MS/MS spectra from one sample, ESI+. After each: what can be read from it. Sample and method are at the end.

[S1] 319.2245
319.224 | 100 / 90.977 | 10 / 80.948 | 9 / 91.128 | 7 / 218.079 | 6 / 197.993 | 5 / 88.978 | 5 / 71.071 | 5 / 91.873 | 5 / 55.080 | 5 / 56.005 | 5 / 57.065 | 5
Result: The ion is C18H32NaO3+. Another ion of the same compound would help confirm this. Observed at 5.4 min.

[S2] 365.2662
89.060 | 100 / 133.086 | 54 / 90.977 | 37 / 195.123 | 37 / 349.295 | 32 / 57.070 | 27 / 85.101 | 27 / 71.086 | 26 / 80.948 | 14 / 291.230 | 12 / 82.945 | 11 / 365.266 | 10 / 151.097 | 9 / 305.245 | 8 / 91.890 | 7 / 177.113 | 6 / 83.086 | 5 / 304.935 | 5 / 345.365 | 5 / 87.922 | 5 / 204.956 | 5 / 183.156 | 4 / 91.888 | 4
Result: Ion formula probably C20H38NaO4+. Observed at 5.7 min.
Fragment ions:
57.070: C4H9+
71.086: C5H11+
83.086: C6H11+
85.101: C6H13+
151.097: C6H15O4+
291.230: C17H32NaO2+ (loss of C3H6O2)
305.245: C18H34NaO2+ (loss of C2H4O2)
365.266: C20H38NaO4+ (precursor)

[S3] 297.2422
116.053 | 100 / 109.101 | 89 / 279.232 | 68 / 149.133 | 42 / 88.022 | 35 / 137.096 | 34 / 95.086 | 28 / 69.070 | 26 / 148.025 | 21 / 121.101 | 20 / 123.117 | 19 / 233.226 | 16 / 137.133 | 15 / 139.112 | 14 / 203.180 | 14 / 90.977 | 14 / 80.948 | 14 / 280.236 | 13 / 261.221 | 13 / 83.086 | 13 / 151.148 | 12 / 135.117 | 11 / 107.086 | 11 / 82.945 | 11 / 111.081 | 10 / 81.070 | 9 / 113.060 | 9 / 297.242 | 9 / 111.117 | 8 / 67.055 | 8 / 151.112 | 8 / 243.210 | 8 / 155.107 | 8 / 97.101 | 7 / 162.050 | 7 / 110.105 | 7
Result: The ion is C18H33O3+. Observed at 5.4 min.
Fragment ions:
67.055: C5H7+
69.070: C5H9+
81.070: C6H9+
83.086: C6H11+
95.086: C7H11+
97.101: C7H13+
107.086: C8H11+
109.101: C8H13+
111.081: C7H11O+
111.117: C8H15+
113.060: C6H9O2+
121.101: C9H13+
123.117: C9H15+
135.117: C10H15+
137.096: C9H13O+
137.133: C10H17+
139.112: C9H15O+
149.133: C11H17+
151.112: C10H15O+
151.148: C11H19+
155.107: C9H15O2+
203.180: C15H23+ (loss of C3H10O3)
233.226: C17H29+ (loss of CH2O2 + H2O)
243.210: C18H27+ (loss of 3 H2O)
261.221: C18H29O+ (loss of 2 H2O)
279.232: C18H31O2+ (loss of H2O)
297.242: C18H33O3+ (precursor)

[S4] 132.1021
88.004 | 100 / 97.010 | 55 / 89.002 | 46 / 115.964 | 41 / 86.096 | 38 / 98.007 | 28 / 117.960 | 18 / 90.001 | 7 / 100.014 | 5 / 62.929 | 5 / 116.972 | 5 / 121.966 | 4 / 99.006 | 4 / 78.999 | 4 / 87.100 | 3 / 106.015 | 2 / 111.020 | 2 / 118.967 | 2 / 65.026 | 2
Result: The ion is C6H14NO2+. Some main peaks are unassigned, so the spectrum may be mixed. Observed at 8.3 min.

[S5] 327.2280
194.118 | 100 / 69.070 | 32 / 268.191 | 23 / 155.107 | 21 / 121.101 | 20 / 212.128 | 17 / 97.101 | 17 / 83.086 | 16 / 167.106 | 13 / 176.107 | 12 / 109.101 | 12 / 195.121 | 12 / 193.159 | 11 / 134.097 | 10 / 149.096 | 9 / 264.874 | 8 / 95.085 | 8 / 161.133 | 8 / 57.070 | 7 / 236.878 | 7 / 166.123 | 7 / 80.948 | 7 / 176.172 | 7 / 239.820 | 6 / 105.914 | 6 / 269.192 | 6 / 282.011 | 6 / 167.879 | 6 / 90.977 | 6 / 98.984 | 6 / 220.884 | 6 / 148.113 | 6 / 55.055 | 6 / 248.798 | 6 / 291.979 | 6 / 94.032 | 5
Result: C17H31N2O4+; most likely C17H27NO4 as [M+NH4]+. No structure assigned. Observed at 5.3 min.
Fragment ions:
55.055: C4H7+
57.070: C4H9+
69.070: C5H9+
83.086: C6H11+
95.085: C7H11+
97.101: C7H13+
109.101: C8H13+
121.101: C9H13+
134.097: C9H12N+
148.113: C10H14N+
149.096: C10H13O+
155.107: C9H15O2+
161.133: C12H17+
166.123: C10H16NO+
167.106: C10H15O2+
176.107: C11H14NO+
193.159: C13H21O+
194.118: C11H16NO2+
212.128: C11H18NO3+
268.191: C15H26NO3+ (loss of C2H5NO)

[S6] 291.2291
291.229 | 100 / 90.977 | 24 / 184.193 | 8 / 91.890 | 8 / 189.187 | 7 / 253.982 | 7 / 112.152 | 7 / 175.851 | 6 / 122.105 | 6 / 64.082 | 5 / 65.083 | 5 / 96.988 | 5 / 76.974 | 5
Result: The ion is C17H32NaO2+. Another ion of the same compound would help confirm this. Observed at 5.7 min.

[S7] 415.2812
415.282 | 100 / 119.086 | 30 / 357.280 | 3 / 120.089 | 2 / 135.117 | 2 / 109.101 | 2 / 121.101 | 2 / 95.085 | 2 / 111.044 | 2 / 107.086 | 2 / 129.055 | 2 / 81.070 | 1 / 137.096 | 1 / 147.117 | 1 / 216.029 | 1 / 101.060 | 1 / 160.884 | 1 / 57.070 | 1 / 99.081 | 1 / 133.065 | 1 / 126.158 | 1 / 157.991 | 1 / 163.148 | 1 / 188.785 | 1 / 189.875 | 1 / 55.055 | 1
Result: Likely Hyodeoxycholic acid, CC(CCC(=O)O)C1CCC2C3CC(O)C4CC(O)CCC4(C)C3CCC12C or a close isomer (C24H40O4, [M+Na]+). Observed at 4.9 min.
Structure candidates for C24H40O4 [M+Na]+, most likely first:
Deoxycholic acid, CC(CCC(=O)O)C1CCC2C3CCC4CC(O)CCC4(C)C3CC(O)C12C 0.20
CC(CCC(=O)O)C1CCC2C3CCC4CC(O)CCC4(C)C3C(O)CC12C 0.12
Hyodeoxycholic acid, CC(CCC(=O)O)C1CCC2C3CC(O)C4CC(O)CCC4(C)C3CCC12C 0.10
Isodeoxycholic acid, CC(CCC(=O)O)C1CCC2C3C(O)CC4CCCCC4(C)C3CC(O)C12C 0.08
Avideoxycholic acid, CC(CCC(=O)O)C1C(O)CC2C3CCC4CC(O)CCC4(C)C3CCC21C 0.06
none of these 0.44
Fragment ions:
81.070: C6H9+
95.085: C7H11+
101.060: C5H9O2+
107.086: C8H11+
109.101: C8H13+
111.044: C6H7O2+
119.086: C9H11+
121.101: C9H13+
129.055: C6H9O3+
135.117: C10H15+
137.096: C9H13O+
147.117: C11H15+
357.280: C24H37O2+ (loss of H3NaO2)
415.282: C24H40NaO4+ (precursor)

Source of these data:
Species: Clostridium sordelli
Instrument: Q Exactive
Preparation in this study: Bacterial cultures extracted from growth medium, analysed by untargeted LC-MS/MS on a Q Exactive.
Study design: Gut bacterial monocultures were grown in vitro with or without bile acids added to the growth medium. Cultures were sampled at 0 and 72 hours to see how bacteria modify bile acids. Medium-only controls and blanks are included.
Strain: G001950115 | Paraclostridium sordellii A032
Time: 72 h
Treatment: bile acids added
Material: bacterial culture
Project: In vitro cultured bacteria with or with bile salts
